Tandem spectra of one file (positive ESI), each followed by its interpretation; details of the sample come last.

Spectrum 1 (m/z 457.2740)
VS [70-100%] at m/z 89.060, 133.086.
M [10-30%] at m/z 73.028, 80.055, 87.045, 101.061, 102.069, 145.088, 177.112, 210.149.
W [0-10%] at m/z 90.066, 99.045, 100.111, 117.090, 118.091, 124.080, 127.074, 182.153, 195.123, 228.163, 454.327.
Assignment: Low-mass fragments fit 133.086 C6H13O3+, 99.045 C5H7O2+, 73.028 C3H5O2+. Commonly read as 133.086 (polyethylene glycol unit), though other structures fit. Formula: undetermined. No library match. Observed at 254 s.

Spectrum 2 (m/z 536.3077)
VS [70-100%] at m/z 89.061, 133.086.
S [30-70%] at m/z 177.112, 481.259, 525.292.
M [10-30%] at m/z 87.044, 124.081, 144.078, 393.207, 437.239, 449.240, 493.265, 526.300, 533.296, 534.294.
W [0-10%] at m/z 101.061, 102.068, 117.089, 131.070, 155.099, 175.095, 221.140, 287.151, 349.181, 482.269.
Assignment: Low-mass fragments fit 133.086 C6H13O3+, 131.070 C6H11O3+, 87.044 C4H7O2+. Commonly read as 133.086 (polyethylene glycol unit), though other structures fit. Formula: undetermined. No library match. Observed at 262 s.

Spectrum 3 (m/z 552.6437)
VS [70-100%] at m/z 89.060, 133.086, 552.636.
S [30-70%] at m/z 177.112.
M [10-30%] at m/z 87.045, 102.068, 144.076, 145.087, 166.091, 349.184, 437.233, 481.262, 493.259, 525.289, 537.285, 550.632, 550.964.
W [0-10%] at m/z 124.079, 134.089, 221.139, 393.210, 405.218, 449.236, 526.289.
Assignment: Low-mass fragments fit 144.076 C5H10N3O2+, 133.086 C6H13O3+. Commonly read as 133.086 (polyethylene glycol unit), though other structures fit. Formula: undetermined. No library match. Observed at 263 s.

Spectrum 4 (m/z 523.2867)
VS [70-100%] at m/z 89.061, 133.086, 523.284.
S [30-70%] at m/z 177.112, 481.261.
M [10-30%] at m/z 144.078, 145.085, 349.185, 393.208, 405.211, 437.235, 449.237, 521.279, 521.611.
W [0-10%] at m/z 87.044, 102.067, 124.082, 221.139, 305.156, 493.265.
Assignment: Low-mass fragments fit 133.086 C6H13O3+, 87.044 C4H7O2+. Commonly read as 133.086 (polyethylene glycol unit), though other structures fit. Formula: undetermined. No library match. Observed at 260 s.

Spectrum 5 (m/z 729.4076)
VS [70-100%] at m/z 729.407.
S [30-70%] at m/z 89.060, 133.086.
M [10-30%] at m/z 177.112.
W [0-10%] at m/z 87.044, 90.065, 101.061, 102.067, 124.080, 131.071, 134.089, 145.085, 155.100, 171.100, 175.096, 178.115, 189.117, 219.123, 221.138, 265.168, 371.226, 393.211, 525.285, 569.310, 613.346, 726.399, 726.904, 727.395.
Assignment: Low-mass fragments fit 133.086 C6H13O3+, 87.044 C4H7O2+. Commonly read as 133.086 (polyethylene glycol unit), though other structures fit. Formula: undetermined. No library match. Observed at 257 s.

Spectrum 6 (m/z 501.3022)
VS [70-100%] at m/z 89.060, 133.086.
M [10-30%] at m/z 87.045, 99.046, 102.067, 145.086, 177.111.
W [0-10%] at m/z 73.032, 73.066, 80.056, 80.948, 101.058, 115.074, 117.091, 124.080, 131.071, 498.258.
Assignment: Low-mass fragments fit 133.086 C6H13O3+, 117.091 C6H13O2+, 89.060 C4H9O2+. Commonly read as 133.086 (polyethylene glycol unit), 89.060 (polyethylene glycol unit), though other structures fit. Formula: undetermined. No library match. Observed at 259 s.

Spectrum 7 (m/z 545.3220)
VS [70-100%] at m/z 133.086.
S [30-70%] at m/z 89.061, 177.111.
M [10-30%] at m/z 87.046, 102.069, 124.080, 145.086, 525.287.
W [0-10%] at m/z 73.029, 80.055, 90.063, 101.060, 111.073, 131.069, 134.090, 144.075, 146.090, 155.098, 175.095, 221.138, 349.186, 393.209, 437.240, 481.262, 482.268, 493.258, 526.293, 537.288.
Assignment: Low-mass fragments fit 145.086 C7H13O3+, 133.086 C6H13O3+, 101.060 C5H9O2+. Commonly read as 133.086 (polyethylene glycol unit), though other structures fit. Formula: undetermined. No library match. Observed at 263 s.

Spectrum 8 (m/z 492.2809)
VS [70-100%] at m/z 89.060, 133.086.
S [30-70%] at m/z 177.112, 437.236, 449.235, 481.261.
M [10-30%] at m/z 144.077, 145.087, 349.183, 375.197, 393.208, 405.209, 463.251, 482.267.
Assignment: Low-mass fragments fit 144.077 C5H10N3O2+, 133.086 C6H13O3+, 89.060 C4H9O2+. Commonly read as 133.086 (polyethylene glycol unit), 89.060 (polyethylene glycol unit), though other structures fit. Formula: undetermined. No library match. Observed at 256 s.

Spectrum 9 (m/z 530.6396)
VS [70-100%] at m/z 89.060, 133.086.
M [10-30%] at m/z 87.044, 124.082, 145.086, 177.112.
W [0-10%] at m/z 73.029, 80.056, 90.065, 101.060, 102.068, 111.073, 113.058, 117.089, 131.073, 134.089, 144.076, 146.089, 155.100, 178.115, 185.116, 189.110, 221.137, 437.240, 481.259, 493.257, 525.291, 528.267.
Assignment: Low-mass fragments fit 145.086 C7H13O3+, 133.086 C6H13O3+, 101.060 C5H9O2+, 89.060 C4H9O2+, 87.044 C4H7O2+. Commonly read as 133.086 (polyethylene glycol unit), 89.060 (polyethylene glycol unit), though other structures fit. Formula: undetermined. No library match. Observed at 262 s.

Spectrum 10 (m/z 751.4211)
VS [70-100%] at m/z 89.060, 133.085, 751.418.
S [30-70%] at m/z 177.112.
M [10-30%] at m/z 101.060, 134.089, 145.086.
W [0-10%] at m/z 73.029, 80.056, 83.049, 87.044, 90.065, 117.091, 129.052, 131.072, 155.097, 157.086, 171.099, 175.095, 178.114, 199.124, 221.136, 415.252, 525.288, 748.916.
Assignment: Low-mass fragments fit 145.086 C7H13O3+, 89.060 C4H9O2+, 87.044 C4H7O2+. Commonly read as 89.060 (polyethylene glycol unit), though other structures fit. Formula: undetermined. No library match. Observed at 259 s.

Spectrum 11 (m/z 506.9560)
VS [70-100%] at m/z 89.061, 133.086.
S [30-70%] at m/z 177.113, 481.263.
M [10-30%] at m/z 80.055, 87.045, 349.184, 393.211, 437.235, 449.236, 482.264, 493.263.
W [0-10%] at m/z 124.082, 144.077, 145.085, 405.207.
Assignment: Low-mass fragments fit 145.085 C7H13O3+, 133.086 C6H13O3+. Commonly read as 133.086 (polyethylene glycol unit), though other structures fit. Formula: undetermined. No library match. Observed at 258 s.

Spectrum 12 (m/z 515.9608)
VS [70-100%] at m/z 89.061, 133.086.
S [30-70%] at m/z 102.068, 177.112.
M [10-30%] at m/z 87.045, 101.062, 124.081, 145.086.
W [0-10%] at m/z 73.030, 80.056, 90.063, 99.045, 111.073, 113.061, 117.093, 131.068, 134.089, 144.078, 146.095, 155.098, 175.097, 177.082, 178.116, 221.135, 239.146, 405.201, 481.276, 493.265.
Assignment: Low-mass fragments fit 145.086 C7H13O3+, 133.086 C6H13O3+. Commonly read as 133.086 (polyethylene glycol unit), though other structures fit. Formula: undetermined. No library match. Observed at 260 s.

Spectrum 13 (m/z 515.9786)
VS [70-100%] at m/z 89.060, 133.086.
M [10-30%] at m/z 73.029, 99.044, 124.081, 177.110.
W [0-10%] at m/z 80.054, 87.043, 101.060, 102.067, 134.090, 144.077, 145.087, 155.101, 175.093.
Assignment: Low-mass fragments fit 101.060 C5H9O2+, 99.044 C5H7O2+, 73.029 C3H5O2+. Formula: undetermined. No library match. Observed at 261 s.

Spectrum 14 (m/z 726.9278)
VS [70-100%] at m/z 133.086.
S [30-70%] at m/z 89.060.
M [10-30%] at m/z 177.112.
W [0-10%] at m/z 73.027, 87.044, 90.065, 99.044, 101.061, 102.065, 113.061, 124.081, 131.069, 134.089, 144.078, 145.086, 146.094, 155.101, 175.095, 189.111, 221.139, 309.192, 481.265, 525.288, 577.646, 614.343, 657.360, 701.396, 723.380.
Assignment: Low-mass fragments fit 145.086 C7H13O3+, 133.086 C6H13O3+, 87.044 C4H7O2+. Commonly read as 133.086 (polyethylene glycol unit), though other structures fit. Formula: undetermined. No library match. Observed at 257 s.

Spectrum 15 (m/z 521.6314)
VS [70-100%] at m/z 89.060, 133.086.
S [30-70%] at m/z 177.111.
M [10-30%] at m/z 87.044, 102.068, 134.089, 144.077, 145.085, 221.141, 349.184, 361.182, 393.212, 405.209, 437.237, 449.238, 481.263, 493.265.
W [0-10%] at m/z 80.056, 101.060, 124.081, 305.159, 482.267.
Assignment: Low-mass fragments fit 144.077 C5H10N3O2+, 133.086 C6H13O3+, 101.060 C5H9O2+, 87.044 C4H7O2+. Commonly read as 133.086 (polyethylene glycol unit), though other structures fit. Formula: undetermined. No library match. Observed at 260 s.

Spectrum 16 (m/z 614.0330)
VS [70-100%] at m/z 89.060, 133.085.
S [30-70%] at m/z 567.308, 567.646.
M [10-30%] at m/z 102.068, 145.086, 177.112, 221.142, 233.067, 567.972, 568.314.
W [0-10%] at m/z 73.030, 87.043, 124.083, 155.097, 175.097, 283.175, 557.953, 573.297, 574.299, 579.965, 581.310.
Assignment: Low-mass fragments fit 145.086 C7H13O3+, 89.060 C4H9O2+, 87.043 C4H7O2+. Commonly read as 89.060 (polyethylene glycol unit), though other structures fit. Formula: undetermined. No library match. Observed at 263 s.

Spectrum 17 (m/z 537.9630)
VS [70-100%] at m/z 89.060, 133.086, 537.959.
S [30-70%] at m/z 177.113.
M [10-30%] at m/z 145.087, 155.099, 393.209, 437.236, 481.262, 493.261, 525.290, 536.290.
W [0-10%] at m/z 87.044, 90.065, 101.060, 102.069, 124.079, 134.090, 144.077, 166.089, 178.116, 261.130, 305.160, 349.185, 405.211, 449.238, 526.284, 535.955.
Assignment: Low-mass fragments fit 133.086 C6H13O3+, 101.060 C5H9O2+, 89.060 C4H9O2+, 87.044 C4H7O2+. Commonly read as 133.086 (polyethylene glycol unit), 89.060 (polyethylene glycol unit), though other structures fit. Formula: undetermined. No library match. Observed at 261 s.

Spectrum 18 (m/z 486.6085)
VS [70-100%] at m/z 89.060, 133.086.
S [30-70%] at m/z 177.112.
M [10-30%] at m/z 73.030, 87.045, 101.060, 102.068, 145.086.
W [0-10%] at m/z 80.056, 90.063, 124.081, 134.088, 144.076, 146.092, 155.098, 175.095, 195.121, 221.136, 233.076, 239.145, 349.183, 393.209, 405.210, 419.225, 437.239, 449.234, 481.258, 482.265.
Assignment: Low-mass fragments fit 146.092 C5H12N3O2+, 145.086 C7H13O3+, 133.086 C6H13O3+, 101.060 C5H9O2+. Commonly read as 133.086 (polyethylene glycol unit), though other structures fit. Formula: undetermined. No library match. Observed at 256 s.

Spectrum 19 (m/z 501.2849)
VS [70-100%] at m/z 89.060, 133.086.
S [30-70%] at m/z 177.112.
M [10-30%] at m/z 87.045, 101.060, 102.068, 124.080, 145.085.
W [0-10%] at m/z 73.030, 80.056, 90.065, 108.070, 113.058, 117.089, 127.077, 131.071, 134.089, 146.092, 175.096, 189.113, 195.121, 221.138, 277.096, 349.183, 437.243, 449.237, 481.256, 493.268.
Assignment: Low-mass fragments fit 146.092 C5H12N3O2+, 133.086 C6H13O3+, 101.060 C5H9O2+. Commonly read as 133.086 (polyethylene glycol unit), though other structures fit. Formula: undetermined. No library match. Observed at 258 s.

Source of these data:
Source given for the study: Marine Sediment
MS platform: impact
Method: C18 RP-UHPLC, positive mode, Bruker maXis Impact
Extract: 50% methanol
Material: marine reef sediment
Title: SEED Sediment Samples Dec 2018
Tags: Marine Sediment, Reef, Soil
